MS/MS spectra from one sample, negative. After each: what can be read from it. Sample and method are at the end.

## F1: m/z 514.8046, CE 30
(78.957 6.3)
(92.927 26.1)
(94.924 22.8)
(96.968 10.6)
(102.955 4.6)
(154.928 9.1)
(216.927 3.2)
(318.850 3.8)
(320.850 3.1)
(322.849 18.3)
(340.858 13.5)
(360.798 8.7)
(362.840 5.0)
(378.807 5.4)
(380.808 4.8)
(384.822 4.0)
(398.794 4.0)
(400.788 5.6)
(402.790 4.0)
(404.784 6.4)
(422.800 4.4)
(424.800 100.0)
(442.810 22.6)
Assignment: Reads as inorganic or metal-containing ion. RT = 67 s

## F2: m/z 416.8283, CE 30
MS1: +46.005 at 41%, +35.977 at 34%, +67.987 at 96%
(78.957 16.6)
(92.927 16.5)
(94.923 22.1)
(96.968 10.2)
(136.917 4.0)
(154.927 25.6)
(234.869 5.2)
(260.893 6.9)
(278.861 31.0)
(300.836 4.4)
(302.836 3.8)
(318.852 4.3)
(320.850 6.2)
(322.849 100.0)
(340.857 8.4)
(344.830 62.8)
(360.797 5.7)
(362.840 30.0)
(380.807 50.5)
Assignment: Reads as inorganic or metal-containing ion. RT = 67 s

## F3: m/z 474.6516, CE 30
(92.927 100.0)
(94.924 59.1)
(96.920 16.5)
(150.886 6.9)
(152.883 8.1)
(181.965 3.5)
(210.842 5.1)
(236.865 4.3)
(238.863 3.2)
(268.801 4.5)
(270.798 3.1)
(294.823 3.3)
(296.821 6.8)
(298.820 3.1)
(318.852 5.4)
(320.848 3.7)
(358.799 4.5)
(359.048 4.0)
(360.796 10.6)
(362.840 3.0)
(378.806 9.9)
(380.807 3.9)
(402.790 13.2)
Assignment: Reads as inorganic or metal-containing ion. RT = 72 s

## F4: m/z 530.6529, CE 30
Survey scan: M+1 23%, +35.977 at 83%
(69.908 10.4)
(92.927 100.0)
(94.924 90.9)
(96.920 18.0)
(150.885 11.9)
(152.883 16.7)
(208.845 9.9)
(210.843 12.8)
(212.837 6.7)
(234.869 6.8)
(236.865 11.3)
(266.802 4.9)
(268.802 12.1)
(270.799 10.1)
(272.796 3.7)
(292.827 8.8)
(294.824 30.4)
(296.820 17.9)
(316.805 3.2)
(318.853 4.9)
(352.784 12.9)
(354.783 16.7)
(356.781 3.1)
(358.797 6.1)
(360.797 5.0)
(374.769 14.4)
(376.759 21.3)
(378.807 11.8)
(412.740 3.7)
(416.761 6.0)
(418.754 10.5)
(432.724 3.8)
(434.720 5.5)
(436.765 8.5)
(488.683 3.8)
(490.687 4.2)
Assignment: Reads as inorganic or metal-containing ion. RT = 69 s

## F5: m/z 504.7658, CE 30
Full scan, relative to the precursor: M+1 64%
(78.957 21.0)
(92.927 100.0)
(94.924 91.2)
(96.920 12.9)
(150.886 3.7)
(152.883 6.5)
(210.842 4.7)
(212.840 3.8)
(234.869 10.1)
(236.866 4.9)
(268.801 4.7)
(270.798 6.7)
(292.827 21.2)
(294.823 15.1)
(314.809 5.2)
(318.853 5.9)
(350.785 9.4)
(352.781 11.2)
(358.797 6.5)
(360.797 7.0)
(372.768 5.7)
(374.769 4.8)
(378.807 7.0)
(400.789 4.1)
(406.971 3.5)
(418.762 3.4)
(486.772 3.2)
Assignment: Reads as inorganic or metal-containing ion. RT = 68 s

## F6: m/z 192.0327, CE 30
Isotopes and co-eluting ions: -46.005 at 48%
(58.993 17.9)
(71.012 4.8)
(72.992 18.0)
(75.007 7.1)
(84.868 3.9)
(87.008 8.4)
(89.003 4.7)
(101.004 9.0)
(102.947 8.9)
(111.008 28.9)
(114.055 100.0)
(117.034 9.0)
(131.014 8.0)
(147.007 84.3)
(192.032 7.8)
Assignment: No confident formula. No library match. RT = 150 s

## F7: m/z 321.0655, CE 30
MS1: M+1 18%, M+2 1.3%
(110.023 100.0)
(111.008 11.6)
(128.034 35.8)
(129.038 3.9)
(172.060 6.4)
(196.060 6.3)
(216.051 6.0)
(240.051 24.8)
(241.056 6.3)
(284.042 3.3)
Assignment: C11H14NO10-; most likely C11H15NO10 as [M-H]-. No structure assigned. What was isolated is the M+1 isotope of that ion. RT = 127 s

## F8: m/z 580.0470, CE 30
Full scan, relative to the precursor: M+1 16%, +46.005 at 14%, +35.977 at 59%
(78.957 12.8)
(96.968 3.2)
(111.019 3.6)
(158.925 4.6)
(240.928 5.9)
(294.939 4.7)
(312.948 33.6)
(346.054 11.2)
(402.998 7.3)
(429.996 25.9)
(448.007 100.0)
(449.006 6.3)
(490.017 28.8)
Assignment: The ion is C15H21N5NaO14P2-. Another ion of the same compound would help confirm this. RT = 85 s

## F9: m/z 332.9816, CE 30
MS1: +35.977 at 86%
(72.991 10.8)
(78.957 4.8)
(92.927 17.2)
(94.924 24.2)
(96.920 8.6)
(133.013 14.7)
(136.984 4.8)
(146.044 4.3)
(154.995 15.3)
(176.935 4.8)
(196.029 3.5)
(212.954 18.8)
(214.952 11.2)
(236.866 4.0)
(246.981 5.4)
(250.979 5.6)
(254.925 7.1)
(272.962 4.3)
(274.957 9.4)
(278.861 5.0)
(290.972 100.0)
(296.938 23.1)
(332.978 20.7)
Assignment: Reads as inorganic or metal-containing ion. RT = 88 s

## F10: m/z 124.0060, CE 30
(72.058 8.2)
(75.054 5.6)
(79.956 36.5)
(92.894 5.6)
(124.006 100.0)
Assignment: Reads as inorganic or metal-containing ion. RT = 81 s

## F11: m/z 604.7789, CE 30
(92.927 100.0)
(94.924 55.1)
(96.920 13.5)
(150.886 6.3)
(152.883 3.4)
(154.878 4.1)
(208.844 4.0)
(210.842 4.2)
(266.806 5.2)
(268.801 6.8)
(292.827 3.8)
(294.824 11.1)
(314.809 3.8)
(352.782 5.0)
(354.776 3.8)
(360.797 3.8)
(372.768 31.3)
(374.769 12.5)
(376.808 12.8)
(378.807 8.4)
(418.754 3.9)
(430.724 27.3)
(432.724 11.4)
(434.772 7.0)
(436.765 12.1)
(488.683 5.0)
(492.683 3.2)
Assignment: Reads as inorganic or metal-containing ion. RT = 68 s

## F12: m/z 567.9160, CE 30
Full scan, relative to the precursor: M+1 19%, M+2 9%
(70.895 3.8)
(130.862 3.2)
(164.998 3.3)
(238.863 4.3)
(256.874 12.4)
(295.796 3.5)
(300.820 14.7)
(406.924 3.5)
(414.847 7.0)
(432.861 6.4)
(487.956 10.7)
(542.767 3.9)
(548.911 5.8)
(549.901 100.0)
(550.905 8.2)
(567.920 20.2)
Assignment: Reads as inorganic or metal-containing ion. RT = 175 s

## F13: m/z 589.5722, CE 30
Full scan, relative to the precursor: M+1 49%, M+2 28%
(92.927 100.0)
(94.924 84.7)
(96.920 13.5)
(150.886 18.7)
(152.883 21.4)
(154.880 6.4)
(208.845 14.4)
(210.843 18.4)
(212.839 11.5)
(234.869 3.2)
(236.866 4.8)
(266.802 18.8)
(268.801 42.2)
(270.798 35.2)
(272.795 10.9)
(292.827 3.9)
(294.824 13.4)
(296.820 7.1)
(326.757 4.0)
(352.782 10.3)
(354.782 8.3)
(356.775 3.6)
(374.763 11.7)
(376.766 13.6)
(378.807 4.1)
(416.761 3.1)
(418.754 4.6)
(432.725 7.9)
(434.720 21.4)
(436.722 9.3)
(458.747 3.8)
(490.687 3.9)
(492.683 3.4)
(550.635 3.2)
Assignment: Reads as inorganic or metal-containing ion. RT = 70 s

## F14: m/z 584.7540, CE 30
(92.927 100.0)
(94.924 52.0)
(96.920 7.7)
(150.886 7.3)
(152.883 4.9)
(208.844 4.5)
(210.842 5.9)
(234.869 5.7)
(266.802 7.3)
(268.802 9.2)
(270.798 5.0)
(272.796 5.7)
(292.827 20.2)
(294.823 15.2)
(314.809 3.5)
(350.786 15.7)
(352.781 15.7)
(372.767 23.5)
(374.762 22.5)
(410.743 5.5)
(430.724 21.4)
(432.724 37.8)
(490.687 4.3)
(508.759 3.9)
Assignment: Reads as inorganic or metal-containing ion. RT = 68 s

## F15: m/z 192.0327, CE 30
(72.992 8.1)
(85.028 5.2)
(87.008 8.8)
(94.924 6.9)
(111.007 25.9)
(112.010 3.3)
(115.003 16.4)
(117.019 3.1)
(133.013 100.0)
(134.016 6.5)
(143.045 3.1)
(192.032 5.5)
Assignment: No confident formula. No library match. RT = 90 s

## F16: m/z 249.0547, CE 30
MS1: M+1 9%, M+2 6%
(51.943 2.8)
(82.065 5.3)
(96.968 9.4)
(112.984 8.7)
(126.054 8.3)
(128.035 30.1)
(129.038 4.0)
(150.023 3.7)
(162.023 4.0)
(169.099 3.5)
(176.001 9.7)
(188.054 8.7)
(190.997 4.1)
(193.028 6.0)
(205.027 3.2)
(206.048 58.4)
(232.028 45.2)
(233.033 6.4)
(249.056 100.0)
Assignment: Mass differences fit HNCO to 206.048. No confident formula. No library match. RT = 121 s

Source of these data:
Organism or sample type: Homo sapiens
Mass spectrometer: Agilent 6545 QTOF
Preparation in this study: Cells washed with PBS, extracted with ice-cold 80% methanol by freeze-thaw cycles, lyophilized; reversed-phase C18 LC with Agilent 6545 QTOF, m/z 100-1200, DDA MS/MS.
Material: breast cancer cells
Extract: 80% methanol
Strain: MDA-MB-231
Genotype: control (empty vector)
Run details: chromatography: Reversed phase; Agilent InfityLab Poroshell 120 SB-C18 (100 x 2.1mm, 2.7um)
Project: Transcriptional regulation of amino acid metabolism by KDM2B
